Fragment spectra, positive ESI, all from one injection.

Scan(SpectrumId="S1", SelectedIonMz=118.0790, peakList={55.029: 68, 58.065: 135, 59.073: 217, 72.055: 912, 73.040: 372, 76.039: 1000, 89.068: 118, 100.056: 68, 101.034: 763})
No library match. No formula scored well. The spectrum may be mixed. Observed at 9.5 min. Collision energy 40.

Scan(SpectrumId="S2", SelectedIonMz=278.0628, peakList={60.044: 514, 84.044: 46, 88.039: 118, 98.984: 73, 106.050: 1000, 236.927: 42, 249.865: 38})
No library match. Tentative formulas, best first: C6H17NO9P+ 0.38; C11H13NNaO6+ 0.11. By mass alone: 106.050 C3H8NO3+, 88.039 C3H6NO2+, 60.044 C2H6NO+. Observed at 9.5 min. Collision energy 40.

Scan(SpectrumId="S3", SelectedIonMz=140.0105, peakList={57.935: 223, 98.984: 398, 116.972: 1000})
Likely inorganic or metal-containing ion. Observed at 9.5 min. Collision energy 40.

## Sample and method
MS platform: Thermo Q Exactive HF-X Orbitrap
Sample: method: data-dependent MS/MS, positive mode; run type: pooled QC; chromatography: HILIC; SeQuant ZIC- pHILIC (150 x 2.1mm,5um); material: Brain
Title: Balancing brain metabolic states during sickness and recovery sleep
